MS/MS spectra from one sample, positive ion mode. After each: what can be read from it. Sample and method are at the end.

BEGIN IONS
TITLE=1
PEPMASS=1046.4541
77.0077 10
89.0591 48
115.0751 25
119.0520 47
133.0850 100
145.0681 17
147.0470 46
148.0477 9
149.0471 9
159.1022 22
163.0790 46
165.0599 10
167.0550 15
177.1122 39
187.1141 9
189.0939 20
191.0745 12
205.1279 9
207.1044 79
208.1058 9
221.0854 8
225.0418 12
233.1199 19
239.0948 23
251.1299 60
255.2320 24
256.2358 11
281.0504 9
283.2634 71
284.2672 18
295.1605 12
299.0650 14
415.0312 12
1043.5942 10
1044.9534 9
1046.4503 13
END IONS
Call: By mass alone: 159.1022 C8H15O3+, 89.0591 C4H9O2+. Commonly read as 89.0591 (polyethylene glycol unit), though other structures fit. No formula scored well. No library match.

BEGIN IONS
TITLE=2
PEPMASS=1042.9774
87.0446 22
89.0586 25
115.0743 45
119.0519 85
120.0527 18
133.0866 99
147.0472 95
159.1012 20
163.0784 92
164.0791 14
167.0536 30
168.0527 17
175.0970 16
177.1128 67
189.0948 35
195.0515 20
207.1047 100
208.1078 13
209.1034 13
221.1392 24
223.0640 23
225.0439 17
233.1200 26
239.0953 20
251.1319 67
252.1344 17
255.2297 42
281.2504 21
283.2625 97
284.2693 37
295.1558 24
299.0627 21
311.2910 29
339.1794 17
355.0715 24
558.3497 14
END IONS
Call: By mass alone: 87.0446 C4H7O2+. No formula scored well. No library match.

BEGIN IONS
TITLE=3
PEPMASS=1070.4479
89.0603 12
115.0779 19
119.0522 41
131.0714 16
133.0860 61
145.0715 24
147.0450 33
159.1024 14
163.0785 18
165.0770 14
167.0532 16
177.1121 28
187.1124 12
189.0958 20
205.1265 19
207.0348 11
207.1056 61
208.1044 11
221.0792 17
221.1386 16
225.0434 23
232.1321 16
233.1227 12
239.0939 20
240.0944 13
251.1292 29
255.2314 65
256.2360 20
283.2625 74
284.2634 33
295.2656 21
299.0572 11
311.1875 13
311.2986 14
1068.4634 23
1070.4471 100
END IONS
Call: By mass alone: 159.1024 C8H15O3+, 89.0603 C4H9O2+. Commonly read as 89.0603 (polyethylene glycol unit), though other structures fit. No formula scored well. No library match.

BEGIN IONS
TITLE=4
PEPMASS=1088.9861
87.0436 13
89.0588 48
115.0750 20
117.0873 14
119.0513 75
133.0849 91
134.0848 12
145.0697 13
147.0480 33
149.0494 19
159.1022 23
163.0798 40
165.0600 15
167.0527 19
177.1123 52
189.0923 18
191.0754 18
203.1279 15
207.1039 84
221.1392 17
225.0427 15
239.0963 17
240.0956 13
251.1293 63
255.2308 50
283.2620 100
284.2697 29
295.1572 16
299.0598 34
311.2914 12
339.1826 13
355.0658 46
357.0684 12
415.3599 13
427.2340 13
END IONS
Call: By mass alone: 159.1022 C8H15O3+, 89.0588 C4H9O2+, 87.0436 C4H7O2+. Commonly read as 89.0588 (polyethylene glycol unit), though other structures fit. No formula scored well. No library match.

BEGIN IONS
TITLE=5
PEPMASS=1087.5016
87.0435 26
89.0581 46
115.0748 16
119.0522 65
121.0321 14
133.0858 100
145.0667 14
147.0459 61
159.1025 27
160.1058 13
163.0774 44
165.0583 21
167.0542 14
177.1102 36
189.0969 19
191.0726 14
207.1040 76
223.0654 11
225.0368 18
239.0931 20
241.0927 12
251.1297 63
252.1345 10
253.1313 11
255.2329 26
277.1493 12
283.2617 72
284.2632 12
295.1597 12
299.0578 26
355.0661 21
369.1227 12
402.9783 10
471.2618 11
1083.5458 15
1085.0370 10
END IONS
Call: By mass alone: 159.1025 C8H15O3+, 87.0435 C4H7O2+. No formula scored well. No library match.

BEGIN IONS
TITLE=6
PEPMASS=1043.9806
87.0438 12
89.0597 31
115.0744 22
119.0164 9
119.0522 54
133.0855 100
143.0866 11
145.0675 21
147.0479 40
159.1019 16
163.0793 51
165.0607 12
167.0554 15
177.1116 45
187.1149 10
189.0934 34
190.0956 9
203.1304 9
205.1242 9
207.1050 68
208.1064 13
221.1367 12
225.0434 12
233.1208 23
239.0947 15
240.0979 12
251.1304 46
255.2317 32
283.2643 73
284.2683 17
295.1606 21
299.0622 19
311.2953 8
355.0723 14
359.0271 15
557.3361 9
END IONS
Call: By mass alone: 143.0866 C11H11+, 89.0597 C4H9O2+, 87.0438 C4H7O2+. Commonly read as 89.0597 (polyethylene glycol unit), though other structures fit. No formula scored well. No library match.

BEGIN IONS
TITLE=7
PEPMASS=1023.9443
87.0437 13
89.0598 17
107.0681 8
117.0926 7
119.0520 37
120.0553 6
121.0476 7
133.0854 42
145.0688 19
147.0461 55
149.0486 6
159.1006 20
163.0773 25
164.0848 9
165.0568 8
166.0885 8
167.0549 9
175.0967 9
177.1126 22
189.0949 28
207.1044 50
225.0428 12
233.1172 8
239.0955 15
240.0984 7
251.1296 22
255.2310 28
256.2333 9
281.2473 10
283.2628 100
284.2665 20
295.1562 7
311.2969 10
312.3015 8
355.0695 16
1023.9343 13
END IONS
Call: By mass alone: 89.0598 C4H9O2+, 87.0437 C4H7O2+. Commonly read as 89.0598 (polyethylene glycol unit), though other structures fit. No formula scored well. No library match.

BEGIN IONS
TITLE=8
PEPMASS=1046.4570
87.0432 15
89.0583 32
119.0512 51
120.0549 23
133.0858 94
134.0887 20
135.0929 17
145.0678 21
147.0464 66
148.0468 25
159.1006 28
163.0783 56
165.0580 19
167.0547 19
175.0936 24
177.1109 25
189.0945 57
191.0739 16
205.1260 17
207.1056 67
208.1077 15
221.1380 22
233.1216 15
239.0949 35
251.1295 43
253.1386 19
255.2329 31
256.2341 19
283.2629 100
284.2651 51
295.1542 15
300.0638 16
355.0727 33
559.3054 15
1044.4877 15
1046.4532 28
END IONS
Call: By mass alone: 87.0432 C4H7O2+. No formula scored well. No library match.

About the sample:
Sample origin: Homo sapiens
Instrument: maXis
Preparation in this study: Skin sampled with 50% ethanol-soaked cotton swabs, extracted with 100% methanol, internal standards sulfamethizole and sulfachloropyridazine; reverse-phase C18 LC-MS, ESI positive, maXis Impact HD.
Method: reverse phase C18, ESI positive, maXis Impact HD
Material: axilla skin swab
Extract: methanol 100%
Treatment: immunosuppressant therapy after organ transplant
Clinical group: transplant recipients, chronic illness
Side: Right
Time: lab visit
Project: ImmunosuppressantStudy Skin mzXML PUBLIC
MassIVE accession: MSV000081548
